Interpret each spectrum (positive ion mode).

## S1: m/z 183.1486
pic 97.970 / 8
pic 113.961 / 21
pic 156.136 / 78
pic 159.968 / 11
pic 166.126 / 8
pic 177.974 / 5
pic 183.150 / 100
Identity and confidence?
Ion formula C10H19N2O+; adduct and structure open. This scan alone may not settle the call. Retention 3.4 min.

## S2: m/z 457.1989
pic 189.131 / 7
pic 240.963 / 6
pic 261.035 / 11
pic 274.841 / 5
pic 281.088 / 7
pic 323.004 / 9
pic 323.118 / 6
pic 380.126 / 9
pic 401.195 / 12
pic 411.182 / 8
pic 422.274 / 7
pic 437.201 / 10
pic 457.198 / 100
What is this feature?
Ion formula C24H31FNaO6+; adduct and structure open. Another ion of the same compound would help confirm this. Retention 4.3 min.

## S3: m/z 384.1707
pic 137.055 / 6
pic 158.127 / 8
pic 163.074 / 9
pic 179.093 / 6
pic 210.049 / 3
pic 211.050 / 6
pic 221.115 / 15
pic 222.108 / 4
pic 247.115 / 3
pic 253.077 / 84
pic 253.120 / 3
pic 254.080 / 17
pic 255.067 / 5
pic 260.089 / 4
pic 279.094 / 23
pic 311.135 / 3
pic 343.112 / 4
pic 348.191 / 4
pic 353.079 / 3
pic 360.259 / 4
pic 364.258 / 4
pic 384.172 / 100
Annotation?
Fragments: 279.094 C17H12FN2O+, 260.089 C18H11FN+, 163.074 C10H11O2+. [M+H]+ of C21H22FN3O3; best candidate, uncertain: Amb-fubinaca, COC(=O)C(NC(=O)c1nn(Cc2ccc(F)cc2)c2ccccc12)C(C)C. Retention 3.5 min.
Ranked candidates for C21H22FN3O3 [M+H]+: Amb-fubinaca, COC(=O)C(NC(=O)c1nn(Cc2ccc(F)cc2)c2ccccc12)C(C)C: 55%; something else: 45%

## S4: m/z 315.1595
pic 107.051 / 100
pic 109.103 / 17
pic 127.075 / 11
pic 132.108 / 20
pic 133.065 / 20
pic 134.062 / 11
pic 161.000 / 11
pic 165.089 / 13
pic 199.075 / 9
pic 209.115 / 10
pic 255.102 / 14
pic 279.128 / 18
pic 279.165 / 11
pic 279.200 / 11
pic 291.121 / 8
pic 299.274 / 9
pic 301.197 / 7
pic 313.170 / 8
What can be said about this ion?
Ion formula C19H23O4+; adduct and structure open. This scan alone may not settle the call. Retention 3.4 min.

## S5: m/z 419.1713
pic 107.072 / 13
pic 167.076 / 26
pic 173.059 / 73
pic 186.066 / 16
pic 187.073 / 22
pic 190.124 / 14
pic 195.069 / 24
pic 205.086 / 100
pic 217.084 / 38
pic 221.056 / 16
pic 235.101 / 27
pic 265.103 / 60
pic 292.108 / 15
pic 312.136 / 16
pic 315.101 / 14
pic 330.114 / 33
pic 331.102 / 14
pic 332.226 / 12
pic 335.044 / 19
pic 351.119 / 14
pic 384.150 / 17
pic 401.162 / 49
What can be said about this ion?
[M+H]+ of C22H26O8; best candidate, uncertain: syringaresinol, COc1cc(C2OCC3C(c4cc(OC)c(O)c(OC)c4)OCC23)cc(OC)c1O. This scan alone may not settle the call. Retention 3.8 min.
Ranked candidates for C22H26O8 [M+H]+: syringaresinol, COc1cc(C2OCC3C(c4cc(OC)c(O)c(OC)c4)OCC23)cc(OC)c1O: 54%; something else: 46%

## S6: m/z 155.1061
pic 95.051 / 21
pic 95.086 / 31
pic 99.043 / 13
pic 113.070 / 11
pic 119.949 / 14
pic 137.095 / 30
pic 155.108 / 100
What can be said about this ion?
Ion formula C9H15O2+; adduct and structure open. This scan alone may not settle the call. Retention 3.7 min.

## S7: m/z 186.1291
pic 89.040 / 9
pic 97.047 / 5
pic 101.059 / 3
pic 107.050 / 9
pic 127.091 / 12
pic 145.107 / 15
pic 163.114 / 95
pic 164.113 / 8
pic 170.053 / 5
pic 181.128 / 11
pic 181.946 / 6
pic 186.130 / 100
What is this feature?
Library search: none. No confident formula. Small ions: 89.040 C7H5+. Retention 3.9 min.

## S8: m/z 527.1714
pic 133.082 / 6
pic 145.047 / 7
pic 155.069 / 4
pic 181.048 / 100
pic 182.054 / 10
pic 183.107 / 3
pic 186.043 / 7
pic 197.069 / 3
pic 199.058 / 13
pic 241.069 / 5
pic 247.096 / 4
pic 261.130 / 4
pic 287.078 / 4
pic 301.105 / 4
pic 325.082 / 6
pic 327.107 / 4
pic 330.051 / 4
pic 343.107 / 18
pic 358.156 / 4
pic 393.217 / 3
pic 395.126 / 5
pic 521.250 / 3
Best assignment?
Likely formula C24H30O13 ([M+H]+, ion C24H31O13+). This scan alone may not settle the call. Retention 3.4 min.
Ranked candidates for C24H30O13 [M+H]+: COc1cc(C(=O)OCC2OC(Oc3cc(OC)c(OC)c(OC)c3)C(O)C(O)C2O)cc(OC)c1O: 10%; COc1cc(OC)c(OC2OC(COC(=O)c3cc(OC)c(O)c(OC)c3)C(O)C(O)C2O)c(OC)c1 (in silico): 9%; something else: 81%

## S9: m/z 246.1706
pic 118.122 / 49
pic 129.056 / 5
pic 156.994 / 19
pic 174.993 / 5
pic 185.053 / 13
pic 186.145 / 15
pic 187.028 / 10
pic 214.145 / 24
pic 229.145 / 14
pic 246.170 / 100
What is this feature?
Best ion formula, uncertain: C12H24NO4+. Retention 3.5 min.

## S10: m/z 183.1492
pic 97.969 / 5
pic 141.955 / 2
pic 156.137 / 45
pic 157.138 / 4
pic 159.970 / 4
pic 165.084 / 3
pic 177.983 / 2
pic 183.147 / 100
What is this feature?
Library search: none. Tentative formulas, best first: C10H19N2O+, score 0.24. Neutral losses: HCN to 156.137. Retention 3.4 min.

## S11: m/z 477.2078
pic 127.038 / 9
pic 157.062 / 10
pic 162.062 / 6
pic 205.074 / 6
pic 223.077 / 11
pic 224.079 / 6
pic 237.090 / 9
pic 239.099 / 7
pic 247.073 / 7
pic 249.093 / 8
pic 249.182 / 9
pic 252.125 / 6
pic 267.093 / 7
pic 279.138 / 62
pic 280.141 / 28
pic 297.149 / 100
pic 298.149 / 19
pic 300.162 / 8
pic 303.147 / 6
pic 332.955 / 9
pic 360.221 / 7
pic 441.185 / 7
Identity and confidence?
Ion formula C25H33O9+; adduct and structure open. This scan alone may not settle the call. Retention 3.5 min.

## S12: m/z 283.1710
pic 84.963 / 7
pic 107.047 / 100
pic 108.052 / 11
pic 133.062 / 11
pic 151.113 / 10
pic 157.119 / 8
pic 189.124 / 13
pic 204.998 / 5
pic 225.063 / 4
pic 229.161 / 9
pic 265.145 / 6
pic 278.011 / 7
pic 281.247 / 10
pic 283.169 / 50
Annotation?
Ion formula C19H23O2+; adduct and structure open. This scan alone may not settle the call. Some main peaks are unassigned, so the spectrum may be mixed. Retention 4.5 min.

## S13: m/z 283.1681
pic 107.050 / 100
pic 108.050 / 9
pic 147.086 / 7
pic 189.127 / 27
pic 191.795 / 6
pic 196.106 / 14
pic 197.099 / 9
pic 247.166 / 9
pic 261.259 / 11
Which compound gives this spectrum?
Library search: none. Tentative formulas, best first: C19H23O2+, score 0.40. Retention 4.5 min.

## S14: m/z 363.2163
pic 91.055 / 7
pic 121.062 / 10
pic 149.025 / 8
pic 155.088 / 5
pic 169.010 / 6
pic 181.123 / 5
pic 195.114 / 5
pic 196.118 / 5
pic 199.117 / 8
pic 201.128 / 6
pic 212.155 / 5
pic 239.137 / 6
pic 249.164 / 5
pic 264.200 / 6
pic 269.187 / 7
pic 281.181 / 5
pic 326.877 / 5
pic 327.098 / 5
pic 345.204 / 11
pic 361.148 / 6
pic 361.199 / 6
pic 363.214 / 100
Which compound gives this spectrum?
Ion formula C21H31O5+; adduct and structure open. This scan alone may not settle the call. Retention 3.8 min.

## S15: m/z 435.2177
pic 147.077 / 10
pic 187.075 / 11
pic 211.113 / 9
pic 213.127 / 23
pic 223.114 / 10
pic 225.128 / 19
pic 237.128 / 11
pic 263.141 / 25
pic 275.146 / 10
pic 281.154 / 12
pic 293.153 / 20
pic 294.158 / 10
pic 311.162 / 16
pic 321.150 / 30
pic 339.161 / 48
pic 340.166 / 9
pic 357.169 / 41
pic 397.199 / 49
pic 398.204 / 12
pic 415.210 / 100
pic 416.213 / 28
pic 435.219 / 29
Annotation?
Assigned ions: 415.210 C24H31O6+, 311.162 C20H23O3+, 293.153 C17H22FO3+. [M+H]+ of C24H31FO6, probably Triamcinolone acetonide, CC1(C)OC2CC3C4CCC5=CC(=O)C=CC5(C)C4(F)C(O)CC3(C)C2(C(=O)CO)O1. Likely class: Steroids and steroid derivatives. Retention 4.3 min.
Ranked candidates for C24H31FO6 [M+H]+: Triamcinolone acetonide, CC1(C)OC2CC3C4CCC5=CC(=O)C=CC5(C)C4(F)C(O)CC3(C)C2(C(=O)CO)O1: 71%; something else: 29%

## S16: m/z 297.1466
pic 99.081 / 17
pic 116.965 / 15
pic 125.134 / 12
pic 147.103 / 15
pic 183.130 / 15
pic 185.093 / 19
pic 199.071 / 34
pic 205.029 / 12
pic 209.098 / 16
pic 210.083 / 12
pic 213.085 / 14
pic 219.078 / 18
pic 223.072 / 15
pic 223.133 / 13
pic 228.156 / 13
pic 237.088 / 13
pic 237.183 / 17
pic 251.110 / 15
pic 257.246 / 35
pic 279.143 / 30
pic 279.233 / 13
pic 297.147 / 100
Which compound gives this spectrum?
Ion formula C19H21O3+; adduct and structure open. This scan alone may not settle the call. Some main peaks are unassigned, so the spectrum may be mixed. Retention 4.0 min.

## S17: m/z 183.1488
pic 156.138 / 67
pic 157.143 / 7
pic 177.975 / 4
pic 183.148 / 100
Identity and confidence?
Likely formula C10H18N2O ([M+H]+, ion C10H19N2O+). Retention 3.4 min.

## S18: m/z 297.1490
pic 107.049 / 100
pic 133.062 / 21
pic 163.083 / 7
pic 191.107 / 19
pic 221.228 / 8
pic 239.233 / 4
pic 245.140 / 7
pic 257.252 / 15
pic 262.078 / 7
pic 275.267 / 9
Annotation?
Fragments: 191.107 C12H15O2+, 107.049 C7H7O+. Likely formula C19H20O3 ([M+H]+, ion C19H21O3+). Retention 4.5 min.
Ranked candidates for C19H20O3 [M+H]+: Platyphyllenone, O=C(C=CCCc1ccc(O)cc1)CCc1ccc(O)cc1: 17%; something else: 83%

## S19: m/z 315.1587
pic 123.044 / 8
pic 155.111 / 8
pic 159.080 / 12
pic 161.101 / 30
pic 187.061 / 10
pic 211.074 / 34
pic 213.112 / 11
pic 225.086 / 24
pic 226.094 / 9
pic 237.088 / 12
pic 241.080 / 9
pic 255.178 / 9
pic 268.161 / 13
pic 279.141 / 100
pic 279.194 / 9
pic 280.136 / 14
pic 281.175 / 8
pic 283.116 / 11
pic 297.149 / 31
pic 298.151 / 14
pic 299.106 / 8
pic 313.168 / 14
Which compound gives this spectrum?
Best ion formula, uncertain: C19H23O4+. Retention 3.6 min.

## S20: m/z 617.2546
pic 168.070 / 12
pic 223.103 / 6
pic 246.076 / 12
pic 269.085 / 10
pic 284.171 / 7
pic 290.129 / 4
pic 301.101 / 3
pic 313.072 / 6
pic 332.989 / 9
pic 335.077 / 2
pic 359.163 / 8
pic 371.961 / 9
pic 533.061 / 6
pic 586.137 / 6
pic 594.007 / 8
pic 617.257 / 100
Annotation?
Best ion formula, uncertain: C30H42NaO12+. This scan alone may not settle the call. Retention 3.8 min.

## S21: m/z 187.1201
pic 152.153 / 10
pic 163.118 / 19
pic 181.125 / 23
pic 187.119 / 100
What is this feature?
Best ion formula, uncertain: C10H16N2Na+. Another ion of the same compound would help confirm this. Retention 4.3 min.

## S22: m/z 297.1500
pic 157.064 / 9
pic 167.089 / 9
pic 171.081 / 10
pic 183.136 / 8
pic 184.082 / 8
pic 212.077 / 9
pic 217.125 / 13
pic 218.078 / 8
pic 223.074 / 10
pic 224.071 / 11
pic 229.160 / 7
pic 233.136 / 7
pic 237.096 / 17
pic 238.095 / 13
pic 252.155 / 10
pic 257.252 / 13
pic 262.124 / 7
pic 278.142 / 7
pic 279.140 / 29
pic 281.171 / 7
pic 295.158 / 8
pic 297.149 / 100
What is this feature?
Ion formula C19H21O3+; adduct and structure open. This scan alone may not settle the call. Retention 4.0 min.

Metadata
Organism: Homo sapiens
Instrument: maXis
Preparation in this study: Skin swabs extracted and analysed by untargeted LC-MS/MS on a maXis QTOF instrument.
Clinical group: healthy
Material: skin swab
Data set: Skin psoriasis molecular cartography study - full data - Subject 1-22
